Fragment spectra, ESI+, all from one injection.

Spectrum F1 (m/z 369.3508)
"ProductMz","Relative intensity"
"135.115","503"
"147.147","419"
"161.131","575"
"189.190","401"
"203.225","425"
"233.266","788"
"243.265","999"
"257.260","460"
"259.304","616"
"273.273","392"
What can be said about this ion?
Ion formula C27H45+; adduct and structure open. A better scan would help confirm this. Some main peaks are unassigned, so the spectrum may be mixed. Elutes at 71.5 min.

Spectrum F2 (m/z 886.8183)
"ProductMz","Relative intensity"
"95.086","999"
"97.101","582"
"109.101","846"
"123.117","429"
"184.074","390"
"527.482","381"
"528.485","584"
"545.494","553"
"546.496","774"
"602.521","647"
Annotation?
Small ions: 123.117 C9H15+, 109.101 C8H13+, 97.101 C7H13+, 95.086 C7H11+. Formula: undetermined. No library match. Elutes at 71.5 min.

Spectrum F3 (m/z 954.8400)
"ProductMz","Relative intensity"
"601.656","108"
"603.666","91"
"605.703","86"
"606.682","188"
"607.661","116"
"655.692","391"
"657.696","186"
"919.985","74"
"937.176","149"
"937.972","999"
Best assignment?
Best ion formula, uncertain: C61H110NO6+. What was isolated is the M+2 isotope of that ion. Elutes at 71.6 min.

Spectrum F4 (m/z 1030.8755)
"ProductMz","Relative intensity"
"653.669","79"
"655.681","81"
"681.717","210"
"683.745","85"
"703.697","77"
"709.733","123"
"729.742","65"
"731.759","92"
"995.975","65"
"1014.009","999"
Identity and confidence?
Best ion formula, uncertain: C67H116NO6+. Some main peaks are unassigned, so the spectrum may be mixed. Elutes at 71.7 min.

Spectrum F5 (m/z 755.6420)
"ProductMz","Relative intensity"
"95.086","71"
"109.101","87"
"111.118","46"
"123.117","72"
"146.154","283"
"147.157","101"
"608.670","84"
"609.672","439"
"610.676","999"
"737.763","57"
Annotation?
Small ions: 146.154 C8H20NO+, 123.117 C9H15+, 109.101 C8H13+, 95.086 C7H11+. Formula: undetermined. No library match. Elutes at 71.7 min.

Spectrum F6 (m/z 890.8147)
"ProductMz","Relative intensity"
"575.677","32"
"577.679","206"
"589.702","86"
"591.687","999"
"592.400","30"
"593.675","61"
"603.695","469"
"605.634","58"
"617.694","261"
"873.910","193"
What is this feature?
Best ion formula, uncertain: C56H108NO6+. A better scan would help confirm this. Elutes at 71.7 min.

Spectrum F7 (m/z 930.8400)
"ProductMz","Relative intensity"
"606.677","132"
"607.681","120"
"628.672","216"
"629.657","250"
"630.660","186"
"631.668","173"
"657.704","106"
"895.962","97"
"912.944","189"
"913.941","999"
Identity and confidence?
Best ion formula, uncertain: C59H110NO6+. What was isolated is the M+2 isotope of that ion. Elutes at 71.7 min.

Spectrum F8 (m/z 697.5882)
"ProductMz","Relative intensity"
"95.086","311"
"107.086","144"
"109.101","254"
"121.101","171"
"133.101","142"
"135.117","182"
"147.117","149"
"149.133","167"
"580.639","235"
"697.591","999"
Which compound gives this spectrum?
Small ions: 149.133 C11H17+, 147.117 C11H15+, 135.117 C10H15+, 133.101 C10H13+, 121.101 C9H13+, 109.101 C8H13+, 107.086 C8H11+, 95.086 C7H11+. Formula: undetermined. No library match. Elutes at 71.8 min.

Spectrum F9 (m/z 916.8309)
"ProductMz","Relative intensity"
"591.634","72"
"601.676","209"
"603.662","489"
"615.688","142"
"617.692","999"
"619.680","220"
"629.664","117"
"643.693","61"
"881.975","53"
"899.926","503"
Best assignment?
Best ion formula, uncertain: C58H110NO6+. A better scan would help confirm this. Elutes at 71.8 min.

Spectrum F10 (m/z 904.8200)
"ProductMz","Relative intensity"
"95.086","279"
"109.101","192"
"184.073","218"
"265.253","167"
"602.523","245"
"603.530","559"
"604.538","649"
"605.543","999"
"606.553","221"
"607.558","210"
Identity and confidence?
Ion formula C57H108NO6+; adduct and structure open. Class: Glycerolipids. What was isolated is the M+2 isotope of that ion. Elutes at 71.8 min.

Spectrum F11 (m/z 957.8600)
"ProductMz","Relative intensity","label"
"91.054","506","C7H7+"
"95.086","709","C7H11+"
"109.101","438","C8H13+"
"606.550","580","C38H72NO4+"
"607.560","999",""
"608.557","660","C38H74NO4+"
"655.556","773","C42H73NO4+•"
"656.560","810","C42H74NO4+"
"657.569","737","C42H75NO4+•"
"658.574","671","C42H76NO4+"
Best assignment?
Best ion formula, uncertain: C60H113N2O6+. This ion alone may not settle the call. Elutes at 71.9 min.

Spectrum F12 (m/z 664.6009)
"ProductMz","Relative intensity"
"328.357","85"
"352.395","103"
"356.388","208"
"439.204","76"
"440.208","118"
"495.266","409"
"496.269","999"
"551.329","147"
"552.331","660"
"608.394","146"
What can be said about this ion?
Reads as inorganic or metal-containing ion. A better scan would help confirm this. Elutes at 71.9 min.

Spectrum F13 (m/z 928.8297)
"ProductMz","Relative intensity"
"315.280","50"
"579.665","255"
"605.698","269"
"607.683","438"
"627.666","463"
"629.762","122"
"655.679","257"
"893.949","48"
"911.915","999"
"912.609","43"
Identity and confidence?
Best ion formula, uncertain: C59H110NO6+. Elutes at 72.0 min.

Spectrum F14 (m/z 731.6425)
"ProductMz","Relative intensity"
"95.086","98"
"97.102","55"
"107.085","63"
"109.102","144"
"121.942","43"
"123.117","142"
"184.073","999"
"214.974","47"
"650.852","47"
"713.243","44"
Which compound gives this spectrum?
Small ions: 123.117 C9H15+, 109.102 C8H13+, 107.085 C8H11+, 97.102 C7H13+, 95.086 C7H11+. Tentative formulas, best first: C42H88N2O5P+, score 0.19. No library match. Elutes at 72.0 min.

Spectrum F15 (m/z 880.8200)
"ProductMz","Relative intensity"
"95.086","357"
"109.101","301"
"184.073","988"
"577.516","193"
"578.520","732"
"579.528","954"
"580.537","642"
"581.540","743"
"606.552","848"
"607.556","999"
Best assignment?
Small ions: 109.101 C8H13+, 95.086 C7H11+. Formula: undetermined. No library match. Elutes at 72.0 min.

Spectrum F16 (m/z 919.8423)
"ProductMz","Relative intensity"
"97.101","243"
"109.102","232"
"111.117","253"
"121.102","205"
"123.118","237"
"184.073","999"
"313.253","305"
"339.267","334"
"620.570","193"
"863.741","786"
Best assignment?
Small ions: 123.118 C9H15+, 121.102 C9H13+, 111.117 C8H15+, 109.102 C8H13+, 97.101 C7H13+. Formula: undetermined. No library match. Elutes at 72.0 min.

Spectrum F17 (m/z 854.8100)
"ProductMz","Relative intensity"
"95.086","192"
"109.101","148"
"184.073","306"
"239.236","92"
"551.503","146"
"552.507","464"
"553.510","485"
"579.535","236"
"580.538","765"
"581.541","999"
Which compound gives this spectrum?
Small ions: 109.101 C8H13+, 95.086 C7H11+. Formula: undetermined. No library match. Elutes at 72.0 min.

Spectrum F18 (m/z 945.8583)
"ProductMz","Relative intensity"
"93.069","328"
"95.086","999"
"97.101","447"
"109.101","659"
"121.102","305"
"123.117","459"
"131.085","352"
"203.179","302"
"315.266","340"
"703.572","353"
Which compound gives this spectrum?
Small ions: 131.085 C10H11+, 123.117 C9H15+, 121.102 C9H13+, 97.101 C7H13+, 95.086 C7H11+. Formula: undetermined. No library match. Elutes at 72.1 min.

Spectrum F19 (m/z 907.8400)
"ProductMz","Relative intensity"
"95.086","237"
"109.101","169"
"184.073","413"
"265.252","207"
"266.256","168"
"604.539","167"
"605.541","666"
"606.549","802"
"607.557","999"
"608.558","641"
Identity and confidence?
Small ions: 109.101 C8H13+, 95.086 C7H11+. Formula: undetermined. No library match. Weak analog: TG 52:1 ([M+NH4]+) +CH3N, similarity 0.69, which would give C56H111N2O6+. Elutes at 72.1 min.

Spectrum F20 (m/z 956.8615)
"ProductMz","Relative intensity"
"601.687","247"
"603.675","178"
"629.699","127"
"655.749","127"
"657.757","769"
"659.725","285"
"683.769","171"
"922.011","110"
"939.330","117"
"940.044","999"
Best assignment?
Best ion formula, uncertain: C61H114NO6+. Elutes at 72.2 min.

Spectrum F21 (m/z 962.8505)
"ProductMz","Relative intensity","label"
"95.086","413","C7H11+"
"109.101","418","C8H13+"
"623.498","330",""
"657.582","352","C43H77O4+"
"658.588","320",""
"677.539","365","C44H71NO4+•"
"679.563","445","C45H75O4+"
"680.570","520","C45H76O4+•"
"850.731","999","C55H96NO5+ loss of C8H16"
"906.787","741","C59H104NO5+ loss of C4H8"
Which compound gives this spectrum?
Best ion formula, uncertain: C63H112NO5+. This ion alone may not settle the call. Elutes at 72.3 min.

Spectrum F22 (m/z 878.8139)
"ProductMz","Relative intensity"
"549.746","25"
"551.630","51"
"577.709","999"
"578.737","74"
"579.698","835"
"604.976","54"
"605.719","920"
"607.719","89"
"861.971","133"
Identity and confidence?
Ion formula C55H108NO6+; adduct and structure open. A better scan would help confirm this. Elutes at 72.3 min.

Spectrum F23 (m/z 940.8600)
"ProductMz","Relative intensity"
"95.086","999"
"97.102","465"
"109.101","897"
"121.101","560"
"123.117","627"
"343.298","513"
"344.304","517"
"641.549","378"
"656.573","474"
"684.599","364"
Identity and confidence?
Small ions: 123.117 C9H15+, 121.101 C9H13+, 109.101 C8H13+, 97.102 C7H13+, 95.086 C7H11+. Formula: undetermined. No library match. Elutes at 72.3 min.

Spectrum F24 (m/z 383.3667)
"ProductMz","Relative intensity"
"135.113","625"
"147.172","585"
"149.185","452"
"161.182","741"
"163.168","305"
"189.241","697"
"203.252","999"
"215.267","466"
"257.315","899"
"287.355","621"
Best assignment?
Ion formula C28H47+; adduct and structure open. A better scan would help confirm this. Some main peaks are unassigned, so the spectrum may be mixed. Elutes at 72.4 min.

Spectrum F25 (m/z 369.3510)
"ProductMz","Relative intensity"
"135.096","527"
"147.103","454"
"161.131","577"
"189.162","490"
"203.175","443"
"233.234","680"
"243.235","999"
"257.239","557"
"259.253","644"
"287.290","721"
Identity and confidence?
Best ion formula, uncertain: C27H45+. Some main peaks are unassigned, so the spectrum may be mixed. Elutes at 72.5 min.

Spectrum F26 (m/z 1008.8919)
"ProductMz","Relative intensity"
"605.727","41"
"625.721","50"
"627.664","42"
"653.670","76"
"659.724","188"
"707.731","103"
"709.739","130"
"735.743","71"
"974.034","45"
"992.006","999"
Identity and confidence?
Best ion formula, uncertain: C65H118NO6+. Some main peaks are unassigned, so the spectrum may be mixed. Elutes at 72.5 min.

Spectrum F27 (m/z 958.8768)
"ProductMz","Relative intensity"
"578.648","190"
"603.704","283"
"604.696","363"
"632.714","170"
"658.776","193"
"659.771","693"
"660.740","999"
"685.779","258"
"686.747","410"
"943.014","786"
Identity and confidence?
Best ion formula, uncertain: C61H116NO6+. Elutes at 72.7 min.

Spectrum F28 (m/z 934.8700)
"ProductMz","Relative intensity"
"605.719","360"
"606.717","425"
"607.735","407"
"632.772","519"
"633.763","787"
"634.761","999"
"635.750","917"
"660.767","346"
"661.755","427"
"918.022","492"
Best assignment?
Best ion formula, uncertain: C59H114NO6+. What was isolated is the M+2 isotope of that ion. Elutes at 72.7 min.

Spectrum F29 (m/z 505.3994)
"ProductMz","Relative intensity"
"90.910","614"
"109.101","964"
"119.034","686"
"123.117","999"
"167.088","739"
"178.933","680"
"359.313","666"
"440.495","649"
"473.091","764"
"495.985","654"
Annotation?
Best ion formula, uncertain: C30H53N2O4+. Elutes at 72.8 min.

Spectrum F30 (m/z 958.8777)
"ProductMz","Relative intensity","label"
"575.647","312","C41H83+"
"601.647","385",""
"603.686","253",""
"629.713","125",""
"657.733","480","C47H93+"
"659.746","758","C47H95+"
"661.758","653","C47H97+"
"685.761","542","C49H97+"
"687.751","180",""
"941.990","999",""
Identity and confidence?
Best ion formula, uncertain: C61H116NO6+. Class: Glycerolipids. Elutes at 72.9 min.

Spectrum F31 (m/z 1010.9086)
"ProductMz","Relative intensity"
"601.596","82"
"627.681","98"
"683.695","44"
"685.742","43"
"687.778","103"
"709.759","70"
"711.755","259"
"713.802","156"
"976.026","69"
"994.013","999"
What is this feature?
Best ion formula, uncertain: C65H120NO6+. Some main peaks are unassigned, so the spectrum may be mixed. Elutes at 72.9 min.

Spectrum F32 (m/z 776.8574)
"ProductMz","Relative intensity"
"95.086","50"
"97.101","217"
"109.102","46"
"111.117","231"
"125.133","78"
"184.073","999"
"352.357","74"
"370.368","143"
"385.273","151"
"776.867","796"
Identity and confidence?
Small ions: 125.133 C9H17+, 111.117 C8H15+, 97.101 C7H13+, 95.086 C7H11+. Formula: undetermined. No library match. Elutes at 73.0 min.

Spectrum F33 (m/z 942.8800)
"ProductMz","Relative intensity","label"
"95.086","937","C7H11+"
"97.101","889","C7H13+"
"109.101","999","C8H13+"
"111.117","646","C8H15+"
"123.117","923","C9H15+"
"125.133","239","C9H17+"
"137.132","229","C10H17+"
"138.128","188",""
"151.149","455","C11H19+"
"924.982","397",""
Identity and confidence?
Best ion formula, uncertain: C61H116NO5+. Elutes at 73.0 min.

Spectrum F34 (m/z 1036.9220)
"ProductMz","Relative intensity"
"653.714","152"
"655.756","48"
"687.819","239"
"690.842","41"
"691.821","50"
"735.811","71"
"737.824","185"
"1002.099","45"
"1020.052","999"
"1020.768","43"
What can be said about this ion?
Ion formula C67H122NO6+; adduct and structure open. A better scan would help confirm this. Some main peaks are unassigned, so the spectrum may be mixed. Elutes at 73.0 min.

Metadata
Organism: Mus musculus; MERS coronavirus
Instrument: LTQ Orbitrap Velos
Study design: Lipidomics of lungs from hDPP4 transgenic mice infected with mouse-adapted icMERS-CoV at two doses, compared with mock-infected controls, sampled on days 2, 4 and 7. The study is part of a multi-omics compendium of host responses to viral infection.
Method: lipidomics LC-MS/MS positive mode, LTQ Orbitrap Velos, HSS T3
Time: day 7
Treatment: icMERS-CoV MA1 infection, 5x10^6 pfu
Dose: 5x10^6 pfu
Material: lung
Strain: C57BL/6J-hDPP4
Project: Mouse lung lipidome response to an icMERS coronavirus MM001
